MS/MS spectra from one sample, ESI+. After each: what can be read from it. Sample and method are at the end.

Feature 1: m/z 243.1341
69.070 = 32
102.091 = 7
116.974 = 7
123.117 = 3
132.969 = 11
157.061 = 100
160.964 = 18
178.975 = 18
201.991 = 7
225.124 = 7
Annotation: Tentative composition C11H19N2O4+. The call may need more than this one scan. Retention time: 1.9 min.
Peak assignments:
69.070 C5H9+
102.091 C5H12NO+
157.061 C6H9N2O3+ (C5H10O lost)
225.124 C11H17N2O3+ (H2O lost)
Structure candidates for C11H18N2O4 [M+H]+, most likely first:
Naepl, CC(=O)NC(CCCCNC=CC=O)C(=O)O: 28%
none of these: 72%

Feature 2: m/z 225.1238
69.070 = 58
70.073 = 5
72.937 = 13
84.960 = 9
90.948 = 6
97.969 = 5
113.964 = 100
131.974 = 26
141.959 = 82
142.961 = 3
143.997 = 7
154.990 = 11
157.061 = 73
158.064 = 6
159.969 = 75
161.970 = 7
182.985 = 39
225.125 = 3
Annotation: Mass differences fit C5H8 to 157.061. Small ions: 157.061 C6H9N2O3+, 69.070 C5H9+. Retention time: 1.9 min.

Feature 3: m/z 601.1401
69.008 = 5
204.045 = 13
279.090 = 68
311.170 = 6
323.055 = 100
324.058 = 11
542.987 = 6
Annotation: Candidate ion formulas, none certain: C19H30N4O16P+, score 0.12. Retention time: 2.0 min.

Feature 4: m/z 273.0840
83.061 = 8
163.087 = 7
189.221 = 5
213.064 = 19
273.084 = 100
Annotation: C12H14N2NaO4+; most likely C12H14N2O4 as [M+Na]+. No structure assigned. Retention time: 2.0 min.
Peak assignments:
83.061 C4H7N2+
163.087 C9H11N2O+
213.064 C10H10N2NaO2+ (C2H4O2 lost)
273.084 C12H14N2NaO4+ precursor

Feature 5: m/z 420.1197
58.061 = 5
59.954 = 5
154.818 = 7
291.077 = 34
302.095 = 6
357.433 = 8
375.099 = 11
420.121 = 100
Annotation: C17H23N3NaO6S+; most likely C17H23N3O6S as [M+Na]+. No structure assigned. This scan alone may not settle the call. Retention time: 2.1 min.
Peak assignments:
291.077 C12H16N2NaO3S+
375.099 C16H20N2NaO5S+ (CH3NO lost)
420.121 C17H23N3NaO6S+ precursor
Structure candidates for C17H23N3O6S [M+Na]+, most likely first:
S-Benzylglutathione, NC(CCC(=O)NC(CSCc1ccccc1)C(=O)NCC(=O)O)C(=O)O: 27%
NC(CCC(=O)NC(CS)C(=O)NC(Cc1ccccc1)C(=O)O)C(=O)O (in silico): 3%
none of these: 70%

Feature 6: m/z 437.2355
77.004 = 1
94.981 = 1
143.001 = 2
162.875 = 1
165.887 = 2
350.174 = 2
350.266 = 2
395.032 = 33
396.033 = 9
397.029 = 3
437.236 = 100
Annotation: Ion formula C18H38NaO10+; adduct and structure open. This ion alone may not settle the call. Retention time: 2.1 min.

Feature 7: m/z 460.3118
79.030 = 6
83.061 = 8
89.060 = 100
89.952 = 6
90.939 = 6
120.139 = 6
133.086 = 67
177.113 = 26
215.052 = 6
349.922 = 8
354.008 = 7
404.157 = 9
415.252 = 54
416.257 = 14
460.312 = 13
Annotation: [M+NH4]+ of C20H42O10; best candidate, uncertain: PEG-10EO, CCOCCOCCOCCOCCOCCOCCOCCOCCOCCO. Likely class: Organooxygen compounds. Retention time: 2.1 min.
Peak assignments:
89.060 C4H9O2+
133.086 C6H13O3+
177.113 C8H17O4+
415.252 C18H39O10+ (C2H7N lost)
460.312 C20H46NO10+ precursor
Structure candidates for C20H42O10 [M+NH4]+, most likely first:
PEG-10EO, CCOCCOCCOCCOCCOCCOCCOCCOCCOCCO: 52%
none of these: 48%

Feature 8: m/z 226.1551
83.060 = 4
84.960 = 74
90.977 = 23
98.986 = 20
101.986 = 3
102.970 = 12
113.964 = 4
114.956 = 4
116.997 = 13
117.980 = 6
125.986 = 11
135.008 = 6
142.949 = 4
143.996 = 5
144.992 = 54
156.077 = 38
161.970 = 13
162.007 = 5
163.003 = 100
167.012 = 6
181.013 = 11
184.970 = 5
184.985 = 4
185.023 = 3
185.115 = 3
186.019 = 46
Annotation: Tentative composition C11H20N3O2+. This scan alone may not settle the call. Much of the strong signal is not assigned to this ion. Retention time: 2.2 min.

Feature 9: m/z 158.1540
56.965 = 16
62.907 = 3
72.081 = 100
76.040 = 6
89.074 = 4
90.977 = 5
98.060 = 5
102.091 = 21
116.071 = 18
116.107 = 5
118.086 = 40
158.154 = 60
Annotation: C9H20NO+; most likely C9H19NO as [M+H]+. No structure assigned. Retention time: 2.3 min.
Peak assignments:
72.081 C4H10N+ (C5H10O lost)
102.091 C5H12NO+ (C4H8 lost)
116.107 C6H14NO+ (C3H6 lost)
158.154 C9H20NO+ precursor

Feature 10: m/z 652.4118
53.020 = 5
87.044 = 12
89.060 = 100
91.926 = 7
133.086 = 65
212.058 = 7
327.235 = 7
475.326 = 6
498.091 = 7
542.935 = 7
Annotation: Likely HO-PEG14-OH, OCCOCCOCCOCCOCCOCCOCCOCCOCCOCCOCCOCCOCCOCCO (C28H58O15, [M+NH4]+). Likely class: Organooxygen compounds. Retention time: 2.6 min.
Peak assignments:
87.044 C4H7O2+
89.060 C4H9O2+
133.086 C6H13O3+
475.326 C25H47O8+
Structure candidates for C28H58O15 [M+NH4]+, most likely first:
HO-PEG14-OH, OCCOCCOCCOCCOCCOCCOCCOCCOCCOCCOCCOCCOCCOCCO: 83%
none of these: 17%

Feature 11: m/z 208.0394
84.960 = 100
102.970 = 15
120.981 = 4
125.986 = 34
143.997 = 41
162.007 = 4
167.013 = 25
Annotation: Probably not a sample metabolite as such: calcium adduct ion, CaC7H10N3O2+. Retention time: 2.6 min.

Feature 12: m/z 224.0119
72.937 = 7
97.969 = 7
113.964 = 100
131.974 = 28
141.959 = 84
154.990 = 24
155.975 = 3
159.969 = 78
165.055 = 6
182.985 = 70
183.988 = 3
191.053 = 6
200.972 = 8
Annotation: Reads as inorganic or metal-containing ion. Retention time: 2.6 min.

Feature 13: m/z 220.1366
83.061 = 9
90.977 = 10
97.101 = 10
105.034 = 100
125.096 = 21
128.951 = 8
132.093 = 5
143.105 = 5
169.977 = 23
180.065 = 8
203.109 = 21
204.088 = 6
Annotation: Tentative composition C10H22NO2S+. Retention time: 2.7 min.

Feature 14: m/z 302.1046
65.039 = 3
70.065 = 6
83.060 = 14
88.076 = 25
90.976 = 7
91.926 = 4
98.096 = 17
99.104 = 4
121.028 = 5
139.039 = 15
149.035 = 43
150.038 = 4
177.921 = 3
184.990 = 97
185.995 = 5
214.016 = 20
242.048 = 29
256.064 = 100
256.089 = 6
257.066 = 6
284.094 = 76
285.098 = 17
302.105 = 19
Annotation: Likely 4-[3-hydroxypropyl(propyl)sulfamoyl]benzoic acid, CCCN(CCCO)S(=O)(=O)c1ccc(C(=O)O)cc1 (C13H19NO5S, [M+H]+). Likely class: Benzene and substituted derivatives. Retention time: 2.8 min.
Peak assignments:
70.065 C4H8N+
88.076 C4H10NO+
98.096 C6H12N+
121.028 C7H5O2+
139.039 C7H7O3+
184.990 C7H5O4S+
214.016 C8H8NO4S+ (C5H12O lost)
242.048 C10H12NO4S+ (C3H8O lost)
256.064 C11H14NO4S+ (C2H6O lost)
284.094 C13H18NO4S+ (H2O lost)
302.105 C13H20NO5S+ precursor
Structure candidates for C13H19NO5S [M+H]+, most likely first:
4-[3-hydroxypropyl(propyl)sulfamoyl]benzoic acid, CCCN(CCCO)S(=O)(=O)c1ccc(C(=O)O)cc1: 76%
none of these: 24%

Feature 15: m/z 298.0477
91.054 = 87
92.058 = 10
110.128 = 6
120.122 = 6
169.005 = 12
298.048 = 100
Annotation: Mass differences fit C5H7NO3 to 169.005. Small ions: 91.054 C7H7+. Retention time: 2.9 min.

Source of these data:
Organism or sample type: Rattus norvegicus
Acquired on: Q Exactive
Preparation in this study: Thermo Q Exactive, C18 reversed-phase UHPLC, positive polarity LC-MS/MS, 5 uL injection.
Sample metadata: method: C18 RP-UHPLC, Q Exactive, positive mode; material: plasma
Accession: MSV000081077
